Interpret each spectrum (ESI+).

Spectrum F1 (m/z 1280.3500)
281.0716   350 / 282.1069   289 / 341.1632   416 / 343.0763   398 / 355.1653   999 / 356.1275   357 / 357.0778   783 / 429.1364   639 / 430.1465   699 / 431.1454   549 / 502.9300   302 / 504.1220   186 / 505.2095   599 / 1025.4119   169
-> Reads as siloxane background ion. This scan alone may not settle the call. (p = 0.93). Retention time: 26.0 min.

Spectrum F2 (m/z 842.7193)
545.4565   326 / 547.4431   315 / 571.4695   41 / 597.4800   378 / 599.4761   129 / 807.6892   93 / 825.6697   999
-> The ion is C53H96NO6+. Some main peaks are unassigned, so the spectrum may be mixed. Retention time: 26.1 min.

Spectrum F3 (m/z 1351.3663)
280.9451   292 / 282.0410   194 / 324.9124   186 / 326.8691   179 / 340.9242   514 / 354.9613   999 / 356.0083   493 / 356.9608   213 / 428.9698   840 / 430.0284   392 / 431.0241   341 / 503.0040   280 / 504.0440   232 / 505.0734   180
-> Reads as siloxane background ion. This scan alone may not settle the call. (p = 0.93). Retention time: 26.2 min.

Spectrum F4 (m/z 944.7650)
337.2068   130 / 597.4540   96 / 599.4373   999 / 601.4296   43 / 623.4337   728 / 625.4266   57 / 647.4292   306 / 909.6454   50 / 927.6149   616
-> Tentative composition C61H102NO6+. Retention time: 26.3 min.

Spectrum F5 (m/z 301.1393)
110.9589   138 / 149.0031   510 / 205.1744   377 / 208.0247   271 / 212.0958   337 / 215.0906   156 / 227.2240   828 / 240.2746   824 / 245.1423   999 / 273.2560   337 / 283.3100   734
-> Tentative composition C16H22NaO4+. This scan alone may not settle the call. Retention time: 26.4 min.

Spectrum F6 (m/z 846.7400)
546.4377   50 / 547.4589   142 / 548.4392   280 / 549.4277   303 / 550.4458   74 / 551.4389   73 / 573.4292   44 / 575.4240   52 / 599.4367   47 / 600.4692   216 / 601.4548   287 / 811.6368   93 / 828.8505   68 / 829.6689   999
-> Tentative composition C53H98NO6+. The selected precursor is its M+2 isotope peak. Retention time: 26.6 min.

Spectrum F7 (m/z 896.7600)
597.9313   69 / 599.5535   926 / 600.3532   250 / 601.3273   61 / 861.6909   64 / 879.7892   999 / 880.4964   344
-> Tentative composition C57H100NO6+. The selected precursor is its M+2 isotope peak. Retention time: 26.6 min.

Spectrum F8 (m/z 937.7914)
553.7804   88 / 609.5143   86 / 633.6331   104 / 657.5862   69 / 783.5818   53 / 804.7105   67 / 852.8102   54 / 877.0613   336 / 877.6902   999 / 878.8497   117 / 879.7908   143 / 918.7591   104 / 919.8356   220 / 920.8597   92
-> Tentative composition C59H105N2O6+. Another ion of the same compound would help confirm this. Retention time: 26.6 min.

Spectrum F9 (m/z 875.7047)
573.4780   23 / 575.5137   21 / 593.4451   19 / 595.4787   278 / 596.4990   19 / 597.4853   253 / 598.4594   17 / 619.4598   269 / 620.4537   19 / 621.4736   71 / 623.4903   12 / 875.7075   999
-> The ion is C55H96NaO6+. Another ion of the same compound would help confirm this. Retention time: 26.7 min.

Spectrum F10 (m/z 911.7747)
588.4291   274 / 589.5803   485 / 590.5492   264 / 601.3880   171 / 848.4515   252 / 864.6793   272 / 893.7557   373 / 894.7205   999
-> Tentative composition C57H103N2O6+. Another ion of the same compound would help confirm this. Retention time: 26.7 min.

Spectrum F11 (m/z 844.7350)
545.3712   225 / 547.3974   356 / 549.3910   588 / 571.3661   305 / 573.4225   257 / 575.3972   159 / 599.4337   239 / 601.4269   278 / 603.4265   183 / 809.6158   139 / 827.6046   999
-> Tentative composition C53H98NO6+. Some main peaks are unassigned, so the spectrum may be mixed. Retention time: 26.7 min.

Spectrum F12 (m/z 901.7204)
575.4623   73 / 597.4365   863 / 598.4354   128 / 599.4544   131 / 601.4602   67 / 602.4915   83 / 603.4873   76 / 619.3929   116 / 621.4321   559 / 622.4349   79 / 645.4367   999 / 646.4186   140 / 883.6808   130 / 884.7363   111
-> The ion is C57H98NaO6+. This scan alone may not settle the call. Retention time: 27.0 min.

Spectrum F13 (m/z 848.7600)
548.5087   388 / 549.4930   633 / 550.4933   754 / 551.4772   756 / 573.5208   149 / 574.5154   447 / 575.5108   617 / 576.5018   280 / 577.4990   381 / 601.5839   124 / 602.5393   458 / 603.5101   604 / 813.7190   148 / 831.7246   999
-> Tentative composition C53H100NO6+. The selected precursor is its M+2 isotope peak. Retention time: 27.0 min.

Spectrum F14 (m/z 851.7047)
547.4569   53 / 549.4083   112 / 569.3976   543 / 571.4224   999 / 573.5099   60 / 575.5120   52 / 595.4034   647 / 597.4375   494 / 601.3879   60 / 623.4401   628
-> The ion is C53H96NaO6+. This scan alone may not settle the call. Retention time: 27.0 min.

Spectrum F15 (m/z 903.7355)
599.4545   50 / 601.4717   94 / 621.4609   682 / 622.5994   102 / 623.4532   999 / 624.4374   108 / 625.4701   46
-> The ion is C57H100NaO6+. This scan alone may not settle the call. Retention time: 27.1 min.

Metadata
Organism: Homo sapiens
Instrument: LTQ Velos ETD
Method: LC-MS/MS lipidomics, positive mode
Clinical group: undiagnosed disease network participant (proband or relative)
Material: blood plasma
Dataset: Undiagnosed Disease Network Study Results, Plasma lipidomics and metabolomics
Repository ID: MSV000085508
